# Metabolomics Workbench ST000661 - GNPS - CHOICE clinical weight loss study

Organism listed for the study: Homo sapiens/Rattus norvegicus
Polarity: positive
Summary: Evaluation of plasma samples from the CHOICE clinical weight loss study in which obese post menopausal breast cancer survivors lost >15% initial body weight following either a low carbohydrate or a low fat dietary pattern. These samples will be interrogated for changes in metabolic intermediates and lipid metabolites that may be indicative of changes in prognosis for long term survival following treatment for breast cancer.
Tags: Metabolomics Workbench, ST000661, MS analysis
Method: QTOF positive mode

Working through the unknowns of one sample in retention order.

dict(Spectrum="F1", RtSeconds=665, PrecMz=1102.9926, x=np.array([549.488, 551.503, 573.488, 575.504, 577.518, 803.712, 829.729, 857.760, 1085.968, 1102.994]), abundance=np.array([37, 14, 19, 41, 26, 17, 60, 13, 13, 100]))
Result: Tentative composition C69H132NO8+.

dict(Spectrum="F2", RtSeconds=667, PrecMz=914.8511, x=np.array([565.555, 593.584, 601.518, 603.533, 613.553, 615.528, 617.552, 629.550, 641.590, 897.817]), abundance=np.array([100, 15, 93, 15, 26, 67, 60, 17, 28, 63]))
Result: Tentative composition C59H112NO5+. This ion alone may not settle the call. Estimated probability 0.52.
Peak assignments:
- m/z 641.590 C43H77O3+
- m/z 629.550 C41H73O4+
- m/z 617.552 C40H73O4+
- m/z 603.533 C39H71O4+
- m/z 601.518 C39H69O4+
- m/z 565.555 C37H73O3+

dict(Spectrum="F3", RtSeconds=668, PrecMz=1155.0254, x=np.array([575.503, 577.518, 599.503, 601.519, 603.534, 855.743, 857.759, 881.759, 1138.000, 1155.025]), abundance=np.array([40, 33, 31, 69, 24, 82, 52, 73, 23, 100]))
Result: Tentatively CCCCCC=CCC=CCCCCCCCC(=O)OCC(COC(=O)CCCCCCCC=CCC=CCCCCC)OC(=O)CCCCCC(CCCCCCCCCCC)OC(=O)CCCCCCCCCCCCCCC or a related isomer (C73H132O8, [M+NH4]+). Estimated probability 0.53.
Peak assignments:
- m/z 1155.025 C73H136NO8+ precursor
- m/z 1138.000 C73H133O8+ (NH3 lost)
- m/z 881.759 C57H101O6+
- m/z 857.759 C55H101O6+
- m/z 855.743 C55H99O6+
Possible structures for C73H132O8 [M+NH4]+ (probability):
- CCCCCC=CCC=CCCCCCCCC(=O)OCC(COC(=O)CCCCCCCC=CCC=CCCCCC)OC(=O)CCCCCCCC(CCCCCCCCC)OC(=O)CCCCCCCCCCCCCCC 22%
- CCCCCC=CCC=CCCCCCCCC(=O)OCC(COC(=O)CCCCCCCC=CCC=CCCCCC)OC(=O)CCCCCC(CCCCCCCCCCC)OC(=O)CCCCCCCCCCCCCCC 18%
- CCCCCC=CCC=CCCCCCCCC(=O)OCC(COC(=O)CCCCCCCC=CCC=CCCCCC)OC(=O)CCCC(CCCCCCCCCCCCC)OC(=O)CCCCCCCCCCCCCCC 13%
- something else 47%

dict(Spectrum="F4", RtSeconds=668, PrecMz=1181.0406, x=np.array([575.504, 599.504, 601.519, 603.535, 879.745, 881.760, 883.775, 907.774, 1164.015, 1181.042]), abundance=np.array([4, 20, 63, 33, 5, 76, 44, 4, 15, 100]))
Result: Tentative composition C75H138NO8+. Likely class: Glycerolipids. Estimated probability 0.65.
Peak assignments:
- m/z 1181.042 C75H138NO8+ precursor
- m/z 1164.015 C75H135O8+ (NH3 lost)
- m/z 907.774 C59H103O6+
- m/z 883.775 C57H103O6+
- m/z 881.760 C57H101O6+
- m/z 879.745 C57H99O6+

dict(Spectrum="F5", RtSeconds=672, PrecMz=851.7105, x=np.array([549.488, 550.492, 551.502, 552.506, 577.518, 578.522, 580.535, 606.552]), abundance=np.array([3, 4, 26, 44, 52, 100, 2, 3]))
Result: The ion is C53H96NaO6+. This ion alone may not settle the call.

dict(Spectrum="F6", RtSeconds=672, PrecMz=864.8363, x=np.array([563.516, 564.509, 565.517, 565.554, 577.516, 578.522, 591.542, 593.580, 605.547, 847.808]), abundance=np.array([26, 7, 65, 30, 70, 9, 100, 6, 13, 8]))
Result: Tentative composition C55H110NO5+.

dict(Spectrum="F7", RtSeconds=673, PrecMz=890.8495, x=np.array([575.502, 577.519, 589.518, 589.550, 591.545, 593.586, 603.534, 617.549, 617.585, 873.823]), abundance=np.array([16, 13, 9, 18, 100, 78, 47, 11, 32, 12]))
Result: The ion is C57H112NO5+. A better scan would help confirm this.

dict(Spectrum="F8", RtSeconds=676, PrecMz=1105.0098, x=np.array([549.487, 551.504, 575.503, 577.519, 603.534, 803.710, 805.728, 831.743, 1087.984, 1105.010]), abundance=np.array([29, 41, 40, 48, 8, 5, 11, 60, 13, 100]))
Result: CCCCCCCCC=CCCCCCCCC(=O)OC(CCCCCCCCC)CCCCCC(=O)OCC(COC(=O)CCCCCCCCCCCCCCC)OC(=O)CCCCCCCCCCCCCCC or a close isomer (C69H130O8, [M+NH4]+).

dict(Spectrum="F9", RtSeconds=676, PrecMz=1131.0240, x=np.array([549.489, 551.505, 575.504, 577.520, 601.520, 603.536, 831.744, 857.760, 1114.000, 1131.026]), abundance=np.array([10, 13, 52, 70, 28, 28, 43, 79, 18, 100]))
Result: Ion C71H136NO8+, likely [M+NH4]+ of C71H132O8; structure open.

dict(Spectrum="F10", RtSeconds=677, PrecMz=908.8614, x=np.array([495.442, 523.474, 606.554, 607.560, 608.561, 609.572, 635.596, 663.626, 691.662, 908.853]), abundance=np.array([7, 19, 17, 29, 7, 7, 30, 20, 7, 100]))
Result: The ion is C57H114NO6+. A better scan would help confirm this.

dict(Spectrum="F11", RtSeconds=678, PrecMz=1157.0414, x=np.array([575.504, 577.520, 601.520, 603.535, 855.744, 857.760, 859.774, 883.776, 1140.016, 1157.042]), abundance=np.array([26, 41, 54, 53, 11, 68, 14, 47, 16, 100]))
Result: Ion C73H138NO8+, likely [M+NH4]+ of C73H134O8; structure open.

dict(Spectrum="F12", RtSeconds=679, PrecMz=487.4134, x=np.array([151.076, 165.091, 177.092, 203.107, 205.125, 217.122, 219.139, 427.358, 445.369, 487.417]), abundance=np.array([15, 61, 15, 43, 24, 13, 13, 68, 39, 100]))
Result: Tentative composition C32H55O3+. Estimated probability 0.80.
Peak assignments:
- m/z 487.417 C32H55O3+ precursor
- m/z 445.369 C29H49O3+ (C3H6 lost)
- m/z 427.358 C29H47O2+ (C3H8O lost)
- m/z 219.139 C14H19O2+
- m/z 217.122 C14H17O2+
- m/z 203.107 C13H15O2+
- m/z 177.092 C11H13O2+
- m/z 165.091 C10H13O2+
- m/z 151.076 C9H11O2+
Possible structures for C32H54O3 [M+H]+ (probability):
- C=CCOCc1c(O)c(C)c(C)c2c1CCC(C)(CCCC(C)CCCC(C)CCCC(C)C)O2 21%
- Cc1c(C)c2c(c(C)c1OCC1CO1)CCC(C)(CCCC(C)CCCC(C)CCCC(C)C)O2 19%
- Cc1c(C)c2c(c(C)c1O)CC(CC1CO1)C(C)(CCCC(C)CCCC(C)CCCC(C)C)O2 8%
- Cc1c(C)c2c(c(C)c1O)CC(OC1CC1)C(C)(CCCC(C)CCCC(C)CCCC(C)C)O2 6%
- something else 46%

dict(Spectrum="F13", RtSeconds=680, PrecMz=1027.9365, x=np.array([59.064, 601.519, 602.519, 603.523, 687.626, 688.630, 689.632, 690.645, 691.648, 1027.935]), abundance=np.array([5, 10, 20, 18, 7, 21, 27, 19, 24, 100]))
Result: Tentative composition C65H123N2O6+. This ion alone may not settle the call. Estimated probability 0.89.
Peak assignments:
- m/z 1027.935 C65H123N2O6+ precursor
- m/z 690.645 C44H84NO4+
- m/z 689.632 C44H83NO4+•
- m/z 687.626 C40H83N2O6+
- m/z 603.523 C38H69NO4+•
- m/z 602.519 C38H68NO4+

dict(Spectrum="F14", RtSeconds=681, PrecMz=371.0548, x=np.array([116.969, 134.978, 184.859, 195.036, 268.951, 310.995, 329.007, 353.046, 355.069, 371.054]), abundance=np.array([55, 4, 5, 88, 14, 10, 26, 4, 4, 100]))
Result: Reads as metal adduct ion. Estimated probability 0.78.

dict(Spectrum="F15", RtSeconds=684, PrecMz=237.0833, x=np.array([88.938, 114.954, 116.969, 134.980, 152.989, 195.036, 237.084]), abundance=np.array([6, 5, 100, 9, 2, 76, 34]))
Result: Reads as calcium adduct ion (CaC8H21O3S+). Estimated probability 0.93.

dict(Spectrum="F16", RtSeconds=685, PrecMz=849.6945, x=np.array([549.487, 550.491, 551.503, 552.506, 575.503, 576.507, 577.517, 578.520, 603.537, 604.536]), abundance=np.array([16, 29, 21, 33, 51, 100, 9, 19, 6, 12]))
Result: Tentative composition C53H94NaO6+.
Peak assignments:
- m/z 577.517 C35H70NaO4+

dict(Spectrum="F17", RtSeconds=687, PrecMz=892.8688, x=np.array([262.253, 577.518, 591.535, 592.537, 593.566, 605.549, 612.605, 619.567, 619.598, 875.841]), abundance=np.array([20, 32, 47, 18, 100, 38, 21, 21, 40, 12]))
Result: The ion is C57H114NO5+. A better scan would help confirm this.

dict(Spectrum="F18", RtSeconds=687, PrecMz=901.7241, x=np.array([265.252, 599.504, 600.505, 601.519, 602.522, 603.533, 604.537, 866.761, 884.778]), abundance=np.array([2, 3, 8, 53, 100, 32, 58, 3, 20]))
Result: Tentative composition C57H98NaO6+.

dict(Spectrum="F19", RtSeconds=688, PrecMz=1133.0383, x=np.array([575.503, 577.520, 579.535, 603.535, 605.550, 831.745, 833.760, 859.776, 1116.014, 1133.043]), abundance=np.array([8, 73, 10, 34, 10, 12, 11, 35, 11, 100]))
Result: The ion is C71H138NO8+.

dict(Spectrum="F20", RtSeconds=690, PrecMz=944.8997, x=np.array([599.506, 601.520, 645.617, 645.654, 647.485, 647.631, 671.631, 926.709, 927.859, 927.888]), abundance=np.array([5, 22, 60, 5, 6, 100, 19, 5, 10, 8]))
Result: The ion is C61H118NO5+. This ion alone may not settle the call.

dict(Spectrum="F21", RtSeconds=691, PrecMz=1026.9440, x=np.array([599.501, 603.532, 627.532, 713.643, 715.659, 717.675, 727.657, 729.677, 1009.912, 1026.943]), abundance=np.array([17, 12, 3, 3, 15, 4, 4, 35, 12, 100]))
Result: Ion C66H124NO6+, likely [M+NH4]+ of C66H120O6; structure open. Likely class: Glycerolipids. Estimated probability 0.90.
Peak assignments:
- m/z 1026.943 C66H124NO6+ precursor
- m/z 729.677 C48H89O4+
- m/z 717.675 C47H89O4+
- m/z 715.659 C47H87O4+
- m/z 713.643 C47H85O4+

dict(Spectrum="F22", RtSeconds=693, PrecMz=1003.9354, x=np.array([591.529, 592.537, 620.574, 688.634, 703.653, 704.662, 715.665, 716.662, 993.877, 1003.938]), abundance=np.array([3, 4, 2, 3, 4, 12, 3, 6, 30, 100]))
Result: Tentative composition C63H123N2O6+. This ion alone may not settle the call.

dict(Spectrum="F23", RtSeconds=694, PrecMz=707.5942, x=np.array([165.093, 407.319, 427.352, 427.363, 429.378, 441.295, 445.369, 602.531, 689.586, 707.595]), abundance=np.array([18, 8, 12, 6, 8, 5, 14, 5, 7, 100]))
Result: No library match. Formula: undetermined. Mass differences fit H2O to 689.586.

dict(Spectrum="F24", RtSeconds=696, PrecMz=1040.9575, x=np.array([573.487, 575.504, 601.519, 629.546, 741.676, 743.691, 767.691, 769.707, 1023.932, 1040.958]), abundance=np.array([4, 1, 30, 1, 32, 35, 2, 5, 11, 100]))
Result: Tentative composition C67H126NO6+.
Peak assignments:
- m/z 1040.958 C67H126NO6+ precursor
- m/z 1023.932 C67H123O6+ (NH3 lost)
- m/z 769.707 C51H93O4+
- m/z 767.691 C51H91O4+
- m/z 743.691 C49H91O4+
- m/z 741.676 C49H89O4+
- m/z 601.519 C39H69O4+
- m/z 575.504 C37H67O4+
- m/z 573.487 C37H65O4+

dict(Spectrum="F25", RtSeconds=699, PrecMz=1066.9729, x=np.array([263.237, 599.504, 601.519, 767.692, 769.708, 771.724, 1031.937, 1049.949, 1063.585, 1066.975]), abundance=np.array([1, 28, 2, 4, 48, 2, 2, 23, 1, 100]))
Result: Tentative composition C69H128NO6+.
Peak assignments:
- m/z 1066.975 C69H128NO6+ precursor
- m/z 1049.949 C69H125O6+ (NH3 lost)
- m/z 771.724 C51H95O4+
- m/z 769.708 C51H93O4+
- m/z 767.692 C51H91O4+
- m/z 601.519 C39H69O4+
- m/z 599.504 C39H67O4+

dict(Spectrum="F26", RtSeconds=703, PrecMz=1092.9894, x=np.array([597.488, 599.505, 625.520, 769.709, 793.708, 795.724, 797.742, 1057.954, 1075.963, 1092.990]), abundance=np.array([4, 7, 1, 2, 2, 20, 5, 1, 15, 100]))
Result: Tentative composition C71H130NO6+.
Peak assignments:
- m/z 1092.990 C71H130NO6+ precursor
- m/z 1075.963 C71H127O6+ (NH3 lost)
- m/z 1057.954 C71H125O5+ (H2O + NH3 lost)
- m/z 797.742 C53H97O4+
- m/z 795.724 C53H95O4+
- m/z 793.708 C53H93O4+
- m/z 769.709 C51H93O4+
- m/z 625.520 C41H69O4+

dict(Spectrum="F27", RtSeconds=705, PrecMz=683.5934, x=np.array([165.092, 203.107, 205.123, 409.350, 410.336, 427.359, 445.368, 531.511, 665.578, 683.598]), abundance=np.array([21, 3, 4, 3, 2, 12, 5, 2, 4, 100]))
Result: Tentative composition C45H79O4+. A better scan would help confirm this. Estimated probability 0.68.
Peak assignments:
- m/z 683.598 C45H79O4+ precursor
- m/z 445.368 C29H49O3+
- m/z 427.359 C29H47O2+
- m/z 205.123 C13H17O2+
- m/z 203.107 C13H15O2+
- m/z 165.092 C10H13O2+

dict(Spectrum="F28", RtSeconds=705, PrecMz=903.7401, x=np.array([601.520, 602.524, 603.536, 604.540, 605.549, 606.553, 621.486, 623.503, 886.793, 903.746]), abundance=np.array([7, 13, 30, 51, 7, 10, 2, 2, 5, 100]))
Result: Tentative composition C57H100NaO6+.

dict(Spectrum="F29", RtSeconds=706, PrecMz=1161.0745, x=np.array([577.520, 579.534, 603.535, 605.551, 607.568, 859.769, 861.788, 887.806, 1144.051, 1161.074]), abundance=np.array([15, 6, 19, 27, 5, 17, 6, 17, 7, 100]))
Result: Tentative composition C73H142NO8+.

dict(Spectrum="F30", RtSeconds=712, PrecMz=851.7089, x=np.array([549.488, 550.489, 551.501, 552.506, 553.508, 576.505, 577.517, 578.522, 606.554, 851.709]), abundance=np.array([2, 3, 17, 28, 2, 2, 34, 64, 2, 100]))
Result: The ion is C53H96NaO6+. This ion alone may not settle the call.

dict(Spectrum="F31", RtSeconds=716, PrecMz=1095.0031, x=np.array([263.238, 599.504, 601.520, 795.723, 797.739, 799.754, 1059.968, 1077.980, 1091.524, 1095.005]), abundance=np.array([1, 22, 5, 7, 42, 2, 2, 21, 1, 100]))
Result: Tentative composition C71H132NO6+.
Peak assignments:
- m/z 1095.005 C71H132NO6+ precursor
- m/z 1077.980 C71H129O6+ (NH3 lost)
- m/z 1059.968 C71H127O5+ (H2O + NH3 lost)
- m/z 797.739 C53H97O4+
- m/z 795.723 C53H95O4+

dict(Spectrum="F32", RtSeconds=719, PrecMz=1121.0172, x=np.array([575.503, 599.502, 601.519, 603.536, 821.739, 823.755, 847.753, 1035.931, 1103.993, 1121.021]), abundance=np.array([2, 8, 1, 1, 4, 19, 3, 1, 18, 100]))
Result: Ion C73H134NO6+, likely [M+NH4]+ of C73H130O6; structure open. Estimated probability 0.89.
Peak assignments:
- m/z 1121.021 C73H134NO6+ precursor
- m/z 1103.993 C73H131O6+ (NH3 lost)
- m/z 1035.931 C68H123O6+ (C5H11N lost)
- m/z 847.753 C57H99O4+
- m/z 823.755 C55H99O4+
- m/z 821.739 C55H97O4+

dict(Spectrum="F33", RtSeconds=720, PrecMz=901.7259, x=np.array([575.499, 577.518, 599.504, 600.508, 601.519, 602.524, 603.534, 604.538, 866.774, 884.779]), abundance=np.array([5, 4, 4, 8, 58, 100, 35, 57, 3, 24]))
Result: Tentative composition C57H98NaO6+.
Peak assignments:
- m/z 575.499 C35H68NaO4+

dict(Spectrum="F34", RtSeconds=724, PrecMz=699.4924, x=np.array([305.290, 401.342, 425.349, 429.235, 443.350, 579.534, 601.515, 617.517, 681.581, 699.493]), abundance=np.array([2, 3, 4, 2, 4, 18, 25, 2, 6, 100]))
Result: Tentatively the lipid PA 34:0 (C37H73O8P, [M+Na]+). Estimated probability 0.62.
Peak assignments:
- m/z 699.493 C37H73NaO8P+ precursor
- m/z 601.515 C37H70NaO4+ (H3PO4 lost)
- m/z 579.534 C35H72NaO4+ (C2HO4P lost)
- m/z 401.342 C25H46NaO2+
